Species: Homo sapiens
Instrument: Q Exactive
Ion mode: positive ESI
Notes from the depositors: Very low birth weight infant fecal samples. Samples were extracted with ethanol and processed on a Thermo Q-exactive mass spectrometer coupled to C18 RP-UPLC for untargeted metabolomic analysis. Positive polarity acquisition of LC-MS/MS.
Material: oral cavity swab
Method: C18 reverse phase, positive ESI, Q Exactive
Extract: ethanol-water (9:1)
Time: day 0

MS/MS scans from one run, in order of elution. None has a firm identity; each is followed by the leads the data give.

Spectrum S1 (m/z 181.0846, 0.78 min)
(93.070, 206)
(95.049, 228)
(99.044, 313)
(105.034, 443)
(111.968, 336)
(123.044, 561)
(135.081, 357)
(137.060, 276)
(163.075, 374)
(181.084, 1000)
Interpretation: Small ions: 135.081 C9H11O+, 99.044 C5H7O2+, 95.049 C6H7O+, 93.070 C7H9+.

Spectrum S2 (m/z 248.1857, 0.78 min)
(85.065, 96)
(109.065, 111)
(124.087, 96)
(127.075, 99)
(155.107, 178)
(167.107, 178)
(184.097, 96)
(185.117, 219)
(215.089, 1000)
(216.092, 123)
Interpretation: Likely formula C12H22O4 ([M+NH4]+, ion C12H26NO4+).

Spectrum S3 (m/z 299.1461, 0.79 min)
(87.044, 244) C4H7O2+
(89.060, 134) C4H9O2+
(131.070, 63) C6H11O3+
(133.086, 92) C6H13O3+
(187.027, 22)
(219.123, 60) C10H19O5+
(241.106, 22) C10H18NaO5+
(247.011, 18)
(283.175, 61)
(299.146, 1000) C13H24NaO6+ precursor
Interpretation: Ion formula probably C13H24NaO6+. This scan alone may not settle the call. (p = 0.79)

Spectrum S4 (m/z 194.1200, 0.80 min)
(58.066, 109) C3H8N+
(87.044, 429) C4H7O2+
(89.060, 1000)
(133.086, 288)
(135.044, 293) C8H7O2+
(135.081, 110) C9H11O+
(138.066, 84)
(149.096, 95) C10H13O+
(170.973, 119)
(194.118, 772) C11H16NO2+ precursor
Interpretation: Likely formula C11H15NO2 ([M+H]+, ion C11H16NO2+). (p = 0.85)

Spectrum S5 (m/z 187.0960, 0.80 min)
(81.070, 678) C6H9+
(95.086, 215) C7H11+
(99.081, 554) C6H11O+
(109.065, 381) C7H9O+
(123.080, 404) C8H11O+
(126.091, 258)
(127.075, 438) C7H11O2+
(141.091, 1000) C8H13O2+
(151.075, 147) C9H11O2+
(169.086, 343) C9H13O3+
Interpretation: The ion is C9H15O4+. This scan alone may not settle the call. (p = 0.91)

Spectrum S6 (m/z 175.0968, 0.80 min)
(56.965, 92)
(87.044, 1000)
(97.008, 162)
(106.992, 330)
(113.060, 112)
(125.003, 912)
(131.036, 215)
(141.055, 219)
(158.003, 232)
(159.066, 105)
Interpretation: Likely formula C8H14O4 ([M+H]+, ion C8H15O4+). Much of the strong signal is not assigned to this ion.

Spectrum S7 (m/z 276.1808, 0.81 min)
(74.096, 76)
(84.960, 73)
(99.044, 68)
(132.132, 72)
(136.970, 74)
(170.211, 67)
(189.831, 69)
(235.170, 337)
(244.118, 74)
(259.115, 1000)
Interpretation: Ion formula probably C13H26NO5+. This scan alone may not settle the call. Much of the strong signal is not assigned to this ion.

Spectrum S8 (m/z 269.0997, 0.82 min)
(59.050, 40) C3H7O+
(87.044, 266) C4H7O2+
(89.060, 46) C4H9O2+
(99.045, 44) C5H7O2+
(103.039, 129) C4H7O3+
(175.096, 547) C8H15O4+
(191.034, 119)
(235.117, 137)
(251.088, 44)
(269.100, 1000) C11H18NaO6+ precursor
Interpretation: Likely formula C11H18O6 ([M+Na]+, ion C11H18NaO6+). This scan alone may not settle the call. (p = 0.77)

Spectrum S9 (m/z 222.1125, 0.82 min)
(58.066, 293) C3H8N+
(73.029, 622) C3H5O2+
(89.060, 332)
(90.977, 908)
(119.049, 343) C8H7O+
(133.086, 158)
(149.023, 253) C8H5O3+
(176.981, 177)
(178.123, 297) C11H16NO+
(222.112, 1000) C12H16NO3+ precursor
Interpretation: Ion formula probably C12H16NO3+. (p = 0.61)

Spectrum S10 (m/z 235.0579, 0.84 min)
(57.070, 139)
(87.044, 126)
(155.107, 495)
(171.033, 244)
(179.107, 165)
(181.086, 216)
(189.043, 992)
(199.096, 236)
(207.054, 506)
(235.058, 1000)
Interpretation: Ion formula probably C10H12NaO5+. Another ion of the same compound would help confirm this. Much of the strong signal is not assigned to this ion.

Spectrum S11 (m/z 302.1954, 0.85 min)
(62.061, 80) C2H8NO+
(81.070, 61) C6H9+
(89.023, 166) C3H5O3+
(102.091, 1000) C5H12NO+
(123.117, 273) C9H15+
(128.108, 44) C7H14NO+
(145.086, 64) C7H13O3+
(189.043, 58)
(302.196, 633) C15H28NO5+ precursor
Interpretation: Tentatively CC1(C)CC(OC(=O)CCC(=O)O)CC(C)(C)N1CCO (C15H27NO5, [M+H]+). (p = 0.63).
Chance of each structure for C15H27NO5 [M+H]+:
- CC1(C)CC(OC(=O)CCC(=O)O)CC(C)(C)N1CCO: 0.63
- CC1(C)CC(O)CC(C)(C)N1CCOC(=O)CCC(=O)O: 0.05
- CCON1C(C)(C)CC(OC(=O)CCC(=O)O)CC1(C)C: 0.04
- CC(O)N1C(C)(C)CC(OC(=O)CCC(=O)O)CC1(C)C: 0.03
- not listed: 0.25

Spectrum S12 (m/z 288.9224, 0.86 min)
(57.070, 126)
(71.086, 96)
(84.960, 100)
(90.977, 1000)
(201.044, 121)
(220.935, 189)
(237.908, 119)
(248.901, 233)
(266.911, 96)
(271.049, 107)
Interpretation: Likely inorganic or metal-containing ion. This scan alone may not settle the call. (p = 0.76)

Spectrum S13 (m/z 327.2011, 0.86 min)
(73.029, 109) C3H5O2+
(87.044, 117) C4H7O2+
(89.060, 1000) C4H9O2+
(98.984, 72)
(133.086, 435) C6H13O3+
(140.069, 66)
(203.067, 62)
(277.117, 61)
(283.175, 71) C12H27O7+
(285.917, 79)
Interpretation: Tentatively heptaethylene glycol, OCCOCCOCCOCCOCCOCCOCCO (C14H30O8, [M+H]+). Class: Organooxygen compounds. (p = 0.57).
Chance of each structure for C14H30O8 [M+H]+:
- heptaethylene glycol, OCCOCCOCCOCCOCCOCCOCCO: 0.57
- not listed: 0.43

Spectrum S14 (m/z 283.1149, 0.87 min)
(73.029, 64) C3H5O2+
(87.044, 26) C4H7O2+
(89.060, 357) C4H9O2+
(133.086, 203) C6H13O3+
(163.075, 80) C10H11O2+
(177.112, 30) C8H17O4+
(239.148, 101)
(242.995, 51)
(265.105, 22) C12H18NaO5+
(283.115, 1000) C12H20NaO6+ precursor
Interpretation: Ion formula probably C12H20NaO6+. (p = 0.52)

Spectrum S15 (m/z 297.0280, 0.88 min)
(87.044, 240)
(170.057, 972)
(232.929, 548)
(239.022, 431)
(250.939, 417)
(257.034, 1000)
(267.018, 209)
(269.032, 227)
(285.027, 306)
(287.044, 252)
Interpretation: Losses from the precursor: CO to 269.032, CH2O to 267.018. Small ions: 87.044 C4H7O2+.

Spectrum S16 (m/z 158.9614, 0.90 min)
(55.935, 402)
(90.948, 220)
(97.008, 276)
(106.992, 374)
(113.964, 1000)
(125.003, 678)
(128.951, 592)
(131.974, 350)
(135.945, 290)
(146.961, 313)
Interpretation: Likely inorganic or metal-containing ion. (p = 0.80)

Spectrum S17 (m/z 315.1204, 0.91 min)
(105.034, 175) C7H5O+
(149.060, 1000) C9H9O2+
(150.063, 100)
Interpretation: Ion formula probably C16H20NaO5+. Possibly formed in the source. (p = 0.76)

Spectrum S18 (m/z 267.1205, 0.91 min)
(73.029, 210) C3H5O2+
(89.060, 216) C4H9O2+
(133.086, 102) C6H13O3+
(197.012, 47)
(203.023, 107)
(209.078, 119) C9H14NaO4+
(225.111, 44) C10H18NaO4+
(227.023, 145)
(245.032, 261)
(267.122, 1000) C12H20NaO5+ precursor
Interpretation: Likely formula C12H20O5 ([M+Na]+, ion C12H20NaO5+). (p = 0.81).
Chance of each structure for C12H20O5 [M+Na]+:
- CC1(C)OCC(C2CC3OC(C)(C)OC3O2)O1: 0.08
- C=CCC1OC2COC(C)(C)OC2C(O)C1O: 0.04
- CC1(C)OC2CC3(O)CC(OC3CCO)C2O1: 0.03
- not listed: 0.85

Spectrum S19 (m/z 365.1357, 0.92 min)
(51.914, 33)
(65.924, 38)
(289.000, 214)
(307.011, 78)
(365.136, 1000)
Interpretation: Ion formula probably C20H22NaO5+. This scan alone may not settle the call.

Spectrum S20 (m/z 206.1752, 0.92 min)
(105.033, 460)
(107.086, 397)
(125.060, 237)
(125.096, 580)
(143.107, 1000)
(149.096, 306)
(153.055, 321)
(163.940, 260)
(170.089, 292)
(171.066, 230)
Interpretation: Likely formula C10H20O3 ([M+NH4]+, ion C10H24NO3+).

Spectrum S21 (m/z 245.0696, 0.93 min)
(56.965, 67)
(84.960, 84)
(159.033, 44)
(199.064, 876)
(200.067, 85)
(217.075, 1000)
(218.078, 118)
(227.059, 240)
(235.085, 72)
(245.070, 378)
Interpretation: Likely metal adduct ion. (p = 0.85)

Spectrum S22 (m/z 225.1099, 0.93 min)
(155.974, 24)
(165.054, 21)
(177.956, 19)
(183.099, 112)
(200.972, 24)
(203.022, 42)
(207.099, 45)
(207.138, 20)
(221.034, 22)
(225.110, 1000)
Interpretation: Ion formula probably C10H18NaO4+. This scan alone may not settle the call.

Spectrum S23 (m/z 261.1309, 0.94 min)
(71.050, 16) C4H7O+
(97.101, 12) C7H13+
(107.086, 28) C8H11+
(125.096, 65) C8H13O+
(143.107, 107) C8H15O2+
(144.110, 16)
(171.086, 34)
(180.091, 20)
(243.032, 28)
(261.131, 1000) C10H22NaO6+ precursor
Interpretation: [M+Na]+ of C10H22O6, probably pentaethylene glycol, OCCOCCOCCOCCOCCO. Class: Organooxygen compounds. Another ion of the same compound would help confirm this. (p = 0.85)

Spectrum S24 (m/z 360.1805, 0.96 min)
(105.034, 392) C7H5O+
(149.060, 118) C9H9O2+
(163.075, 1000) C10H11O2+
(164.079, 92)
(199.062, 148) C12H9NO2+•
(217.076, 51)
Interpretation: Tentatively Di(propylene glycol) dibenzoate, CC(COCC(C)OC(=O)c1ccccc1)OC(=O)c1ccccc1 (C20H22O5, [M+NH4]+). Class: Benzene and substituted derivatives. (p = 0.61).
Chance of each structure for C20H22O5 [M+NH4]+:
- Di(propylene glycol) dibenzoate, CC(COCC(C)OC(=O)c1ccccc1)OC(=O)c1ccccc1: 0.61
- 2-(2-benzoyloxypropoxy)propyl benzoate, CC(COC(=O)c1ccccc1)OCC(C)OC(=O)c1ccccc1: 0.14
- 2-(1-benzoyloxypropan-2-yloxy)propyl benzoate, CC(COC(=O)c1ccccc1)OC(C)COC(=O)c1ccccc1: 0.06
- 3-(3-benzoyloxypropoxy)propyl benzoate, O=C(OCCCOCCCOC(=O)c1ccccc1)c1ccccc1: 0.04
- not listed: 0.15

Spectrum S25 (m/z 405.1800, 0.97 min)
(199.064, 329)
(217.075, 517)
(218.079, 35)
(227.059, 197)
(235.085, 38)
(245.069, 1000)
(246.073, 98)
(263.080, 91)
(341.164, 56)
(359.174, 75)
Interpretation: Tentative formulas, best first: C16H29N4O6S+, score 0.33.

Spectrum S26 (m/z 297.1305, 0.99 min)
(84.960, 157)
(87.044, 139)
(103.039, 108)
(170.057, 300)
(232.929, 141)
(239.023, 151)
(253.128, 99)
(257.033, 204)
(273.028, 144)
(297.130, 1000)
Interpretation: Ion formula probably C13H22NaO6+. Another ion of the same compound would help confirm this.

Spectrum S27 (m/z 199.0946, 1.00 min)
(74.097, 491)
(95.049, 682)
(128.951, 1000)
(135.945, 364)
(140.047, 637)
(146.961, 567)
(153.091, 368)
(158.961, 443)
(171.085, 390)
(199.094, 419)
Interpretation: Ion formula probably C8H16NaO4+. Another ion of the same compound would help confirm this. Much of the strong signal is not assigned to this ion.

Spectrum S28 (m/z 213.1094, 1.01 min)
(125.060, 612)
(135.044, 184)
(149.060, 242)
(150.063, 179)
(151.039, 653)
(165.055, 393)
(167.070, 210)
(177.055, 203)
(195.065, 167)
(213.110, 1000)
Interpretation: Ion formula probably C9H18NaO4+. The call may need more than this one scan. Much of the strong signal is not assigned to this ion.

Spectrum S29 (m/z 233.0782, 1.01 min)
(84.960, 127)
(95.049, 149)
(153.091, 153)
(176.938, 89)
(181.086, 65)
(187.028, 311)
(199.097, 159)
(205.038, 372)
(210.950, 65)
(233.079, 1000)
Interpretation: Ion formula probably C11H14NaO4+. This scan alone may not settle the call.

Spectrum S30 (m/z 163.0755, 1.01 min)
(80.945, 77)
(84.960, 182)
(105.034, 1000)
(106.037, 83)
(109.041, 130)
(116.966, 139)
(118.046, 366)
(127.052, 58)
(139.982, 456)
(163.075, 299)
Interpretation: The ion is C10H11O2+.
